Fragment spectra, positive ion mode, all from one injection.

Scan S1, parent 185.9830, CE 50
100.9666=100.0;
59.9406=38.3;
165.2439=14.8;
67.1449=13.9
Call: Likely inorganic or metal-containing ion. A better scan would help confirm this. (p = 0.78). Retention 556 s.

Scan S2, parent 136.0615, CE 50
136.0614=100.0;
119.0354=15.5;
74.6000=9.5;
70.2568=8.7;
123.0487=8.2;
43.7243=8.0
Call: Composition C5H6N5+; not identified further. A better scan would help confirm this. Retention 552 s.

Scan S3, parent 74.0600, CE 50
46.0651=100.0 (C2H8N+ (loss of CO));
74.0600=14.2 (precursor);
56.0496=8.4 (C3H6N+ (loss of H2O))
Call: Likely formula C3H7NO ([M+H]+, ion C3H8NO+). (p = 0.97) The spectrum may be mixed. Retention 555 s.
Chance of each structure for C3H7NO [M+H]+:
  Dimethylformamide, CN(C)C=O, p=0.33
  N-Methylacetamide, CNC(C)=O, p=0.13
  Aminoacetone, CC(=O)CN, p=0.04
  Propanamide, CCC(N)=O, p=0.03
  other, p=0.47

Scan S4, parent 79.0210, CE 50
79.0211=100.0 (precursor);
63.9977=35.6;
61.0109=8.9 (C2H5S+ (loss of H2O))
Call: [M+H]+ of C2H6OS: Dimethyl sulfoxide, C[S+](C)[O-]. (p = 0.90). Retention 552 s.
Chance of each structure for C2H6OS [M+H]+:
  Dimethyl sulfoxide, C[S+](C)[O-], p=0.90
  other, p=0.10

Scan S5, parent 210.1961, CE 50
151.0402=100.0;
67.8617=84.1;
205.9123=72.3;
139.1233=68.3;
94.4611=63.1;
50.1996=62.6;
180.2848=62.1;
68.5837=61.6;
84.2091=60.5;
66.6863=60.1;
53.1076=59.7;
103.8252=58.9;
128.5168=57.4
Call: Tentative composition C12H24N3+. A better scan would help confirm this. Some main peaks are unassigned, so the spectrum may be mixed. Retention 555 s.

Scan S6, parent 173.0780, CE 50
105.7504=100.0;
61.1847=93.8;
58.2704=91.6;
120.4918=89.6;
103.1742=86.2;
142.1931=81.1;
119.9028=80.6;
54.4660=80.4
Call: Composition C6H14NaO4+; not identified further. This ion alone may not settle the call. Some main peaks are unassigned, so the spectrum may be mixed. The spectrum may be mixed. Retention 554 s.

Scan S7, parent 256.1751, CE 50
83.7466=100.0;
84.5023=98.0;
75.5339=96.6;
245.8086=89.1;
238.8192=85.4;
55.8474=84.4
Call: Composition C10H26NO6+; not identified further. This ion alone may not settle the call. Some main peaks are unassigned, so the spectrum may be mixed. Retention 555 s.

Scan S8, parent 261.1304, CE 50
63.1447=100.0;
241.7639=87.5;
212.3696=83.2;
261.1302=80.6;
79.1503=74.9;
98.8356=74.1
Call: Tentative composition C10H22NaO6+. This ion alone may not settle the call. Some main peaks are unassigned, so the spectrum may be mixed. Retention 555 s.

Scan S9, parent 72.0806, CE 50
72.0807=100.0 (precursor);
55.0542=39.0 (C4H7+ (loss of NH3));
44.0495=10.1 (C2H6N+ (loss of C2H4));
46.0367=6.1;
44.6218=6.0;
63.3258=5.9;
58.0882=5.6;
48.9735=5.2
Call: Likely formula C4H9N ([M+H]+, ion C4H10N+). (p = 0.92). Retention 551 s.
Chance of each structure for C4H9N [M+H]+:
  Pyrrolidine, C1CCNC1, p=0.18
  other, p=0.82

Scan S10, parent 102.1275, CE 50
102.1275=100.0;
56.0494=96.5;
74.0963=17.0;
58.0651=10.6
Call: Likely formula C6H15N ([M+H]+, ion C6H16N+). The spectrum may be mixed. Retention 554 s.

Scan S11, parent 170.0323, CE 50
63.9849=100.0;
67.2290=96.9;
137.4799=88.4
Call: Composition C4H9KN3O2+; not identified further. This ion alone may not settle the call. Some main peaks are unassigned, so the spectrum may be mixed. The spectrum may be mixed. Retention 554 s.

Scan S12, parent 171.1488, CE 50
46.0651=100.0 (C2H8N+);
72.0444=90.3 (C3H6NO+ (loss of C6H13N));
89.0712=55.1 (C3H9N2O+ (loss of C6H10));
171.1496=45.8 (precursor);
83.0854=33.3 (C6H11+ (*C1CCCCC1));
82.0432=24.2;
82.0177=24.0;
70.9302=22.9
Call: Likely 3-Cyclohexyl-1,1-dimethylurea, CN(C)C(=O)NC1CCCCC1 (C9H18N2O, [M+H]+). (p = 0.89). Retention 552 s.
Chance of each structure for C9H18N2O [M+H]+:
  3-Cyclohexyl-1,1-dimethylurea, CN(C)C(=O)NC1CCCCC1, p=0.89
  other, p=0.11

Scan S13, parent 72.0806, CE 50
72.0807=100.0 (precursor);
55.0542=42.0 (C4H7+ (loss of NH3));
44.0494=12.1 (C2H6N+ (loss of C2H4));
56.2479=6.0
Call: Likely formula C4H9N ([M+H]+, ion C4H10N+). (p = 0.88). Retention 556 s.
Chance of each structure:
  Pyrrolidine, C1CCNC1 as [M+H]+, p=0.22
  1-aminobutan-2-ol, CCC(O)CN as [M+H-H2O]+, p=0.03
  other, p=0.75

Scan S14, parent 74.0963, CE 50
74.0963=100.0 (precursor);
46.0650=10.4 (C2H8N+ (loss of C2H4));
56.0494=1.2
Call: Composition C4H12N+; not identified further. Class: Organonitrogen compounds. (p = 1.00). Retention 553 s.

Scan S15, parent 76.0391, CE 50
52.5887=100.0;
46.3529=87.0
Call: Tentative composition C2H6NO2+. A better scan would help confirm this. Some main peaks are unassigned, so the spectrum may be mixed. Retention 553 s.

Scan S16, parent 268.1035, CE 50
136.0616=100.0 (C5H6N5+);
105.9219=27.4;
120.2991=21.5;
127.7436=20.4
Call: Composition C10H14N5O4+; not identified further. A better scan would help confirm this. (p = 0.94). Retention 554 s.
Chance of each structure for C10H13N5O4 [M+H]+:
  2-(hydroxymethyl)-5-(2-imino-1H-purin-9-yl)oxolane-3,4-diol, N=c1nc2c(c[nH]1)ncn2C1OC(CO)C(O)C1O, p=0.12
  Adenosine, Nc1ncnc2c1ncn2C1OC(CO)C(O)C1O, p=0.06
  2-(6-aminopurin-9-yl)oxane-3,4,5-triol, Nc1ncnc2c1ncn2C1OCC(O)C(O)C1O, p=0.04
  other, p=0.78

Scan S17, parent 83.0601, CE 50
42.0338=100.0 (C2H4N+ (loss of C2H3N));
83.0604=27.6 (precursor);
62.7678=3.1
Call: Composition C4H7N2+; not identified further. A better scan would help confirm this. (p = 0.97). Retention 552 s.

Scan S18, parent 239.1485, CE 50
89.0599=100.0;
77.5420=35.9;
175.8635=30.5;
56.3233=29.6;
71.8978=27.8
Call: Tentatively pentaethylene glycol, OCCOCCOCCOCCOCCO (C10H22O6, [M+H]+). Some main peaks are unassigned, so the spectrum may be mixed. Retention 552 s.

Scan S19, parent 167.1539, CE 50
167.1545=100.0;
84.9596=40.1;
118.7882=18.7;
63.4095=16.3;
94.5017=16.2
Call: Tentative composition C10H19N2+. A better scan would help confirm this. Retention 553 s.

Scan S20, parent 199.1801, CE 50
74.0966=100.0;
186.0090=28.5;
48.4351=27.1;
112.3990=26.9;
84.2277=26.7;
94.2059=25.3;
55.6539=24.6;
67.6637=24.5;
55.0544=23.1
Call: Composition C11H23N2O+; not identified further. Some main peaks are unassigned, so the spectrum may be mixed. Retention 552 s.

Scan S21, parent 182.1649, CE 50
139.1231=100.0 (C8H15N2+ (loss of C2H5N));
86.2642=27.6;
62.4980=27.1;
140.6572=26.8
Call: Composition C10H20N3+; not identified further. A better scan would help confirm this. (p = 0.97). Retention 556 s.

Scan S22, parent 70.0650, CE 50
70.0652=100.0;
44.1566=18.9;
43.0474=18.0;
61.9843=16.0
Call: Tentative composition C4H8N+. May be an in-source fragment. Retention 554 s.

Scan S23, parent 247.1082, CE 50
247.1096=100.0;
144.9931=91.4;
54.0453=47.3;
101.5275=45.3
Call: Composition C8H20N2NaO3S+; not identified further. This ion alone may not settle the call. Retention 554 s.

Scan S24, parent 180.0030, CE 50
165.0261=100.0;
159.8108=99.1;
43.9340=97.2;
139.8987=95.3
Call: Likely inorganic or metal-containing ion. (p = 0.65). Retention 552 s.

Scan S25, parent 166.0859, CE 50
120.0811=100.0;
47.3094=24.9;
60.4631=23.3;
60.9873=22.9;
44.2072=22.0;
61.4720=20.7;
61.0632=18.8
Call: Likely formula C9H11NO2 ([M+H]+, ion C9H12NO2+). Some main peaks are unassigned, so the spectrum may be mixed. Retention 555 s.

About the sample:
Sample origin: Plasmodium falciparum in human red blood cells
Instrument: Thermo Orbitrap Exploris 240
Run details: treatment: vehicle (DMSO); time: 12 h; health: infected; material: red blood cells; strain: PfD7-GFP; chromatography: HILIC; Atlantis Premier BEH Z-HILIC (100 x 2.1mm, 1.7um)
Dataset: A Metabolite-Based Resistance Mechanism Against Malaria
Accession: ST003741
